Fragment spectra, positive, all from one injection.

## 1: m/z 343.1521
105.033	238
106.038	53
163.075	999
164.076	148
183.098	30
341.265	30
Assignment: Likely Di(propylene glycol) dibenzoate, CC(COCC(C)OC(=O)c1ccccc1)OC(=O)c1ccccc1 or a close isomer (C20H22O5, [M+H]+). Class: Benzene and substituted derivatives. Confidence 0.82. RT 0.6 min.
Fragment ions: 105.033: C7H5O+; 163.075: C10H11O2+
Candidates for C20H22O5 [M+H]+, with the chance of each: Di(propylene glycol) dibenzoate, CC(COCC(C)OC(=O)c1ccccc1)OC(=O)c1ccccc1 (0.30); 2-(2-benzoyloxypropoxy)propyl benzoate, CC(COC(=O)c1ccccc1)OCC(C)OC(=O)c1ccccc1 (0.11); 3-(3-benzoyloxypropoxy)propyl benzoate, O=C(OCCCOCCCOC(=O)c1ccccc1)c1ccccc1 (0.10); 2-(1-benzoyloxypropan-2-yloxy)propyl benzoate, CC(COC(=O)c1ccccc1)OC(C)COC(=O)c1ccccc1 (0.09); not listed (0.40)

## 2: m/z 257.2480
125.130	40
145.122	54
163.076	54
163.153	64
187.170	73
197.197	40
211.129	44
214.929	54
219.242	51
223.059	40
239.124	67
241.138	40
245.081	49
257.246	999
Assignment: Ion formula probably C16H33O2+. RT 0.1 min.

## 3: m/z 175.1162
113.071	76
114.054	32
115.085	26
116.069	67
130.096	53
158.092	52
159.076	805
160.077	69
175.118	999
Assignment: The ion is C6H15N4O2+. RT 0.2 min.

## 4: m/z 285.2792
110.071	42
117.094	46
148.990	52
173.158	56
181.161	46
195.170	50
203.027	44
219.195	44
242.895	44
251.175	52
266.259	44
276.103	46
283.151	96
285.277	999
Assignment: Ion formula probably C18H37O2+. This scan alone may not settle the call. RT 0.6 min.

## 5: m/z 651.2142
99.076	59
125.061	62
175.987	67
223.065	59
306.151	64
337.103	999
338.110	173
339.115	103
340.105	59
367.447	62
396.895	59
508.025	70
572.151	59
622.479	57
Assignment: Ion formula probably C36H36NaO10+. This scan alone may not settle the call. Confidence 0.88. RT 0.9 min.
Fragment ions: 125.061: C7H9O2+

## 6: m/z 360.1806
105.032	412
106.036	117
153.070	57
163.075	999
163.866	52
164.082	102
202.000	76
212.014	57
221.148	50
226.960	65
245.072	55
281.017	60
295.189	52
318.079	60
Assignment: Likely Di(propylene glycol) dibenzoate, CC(COCC(C)OC(=O)c1ccccc1)OC(=O)c1ccccc1 or a close isomer (C20H22O5, [M+NH4]+). Confidence 0.80. RT 0.9 min.
Fragment ions: 105.032: C7H5O+; 153.070: C12H9+; 163.075: C10H11O2+
Candidates for C20H22O5 [M+NH4]+, with the chance of each: Di(propylene glycol) dibenzoate, CC(COCC(C)OC(=O)c1ccccc1)OC(=O)c1ccccc1 (0.30); 2-(2-benzoyloxypropoxy)propyl benzoate, CC(COC(=O)c1ccccc1)OCC(C)OC(=O)c1ccccc1 (0.14); 2-(1-benzoyloxypropan-2-yloxy)propyl benzoate, CC(COC(=O)c1ccccc1)OC(C)COC(=O)c1ccccc1 (0.06); 3-(3-benzoyloxypropoxy)propyl benzoate, O=C(OCCCOCCCOC(=O)c1ccccc1)c1ccccc1 (0.04); not listed (0.46)

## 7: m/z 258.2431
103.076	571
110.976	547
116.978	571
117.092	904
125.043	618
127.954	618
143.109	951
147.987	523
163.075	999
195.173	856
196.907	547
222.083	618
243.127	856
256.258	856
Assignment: Ion formula probably C15H32NO2+. RT 0.6 min.

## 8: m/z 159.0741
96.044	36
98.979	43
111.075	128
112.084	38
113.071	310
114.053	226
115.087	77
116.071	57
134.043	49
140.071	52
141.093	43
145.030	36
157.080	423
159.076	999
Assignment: Ion formula probably C6H11N2O3+. RT 0.3 min.

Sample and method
Organism: Homo sapiens
Instrument: maXis
Sample: material: skin swab
Data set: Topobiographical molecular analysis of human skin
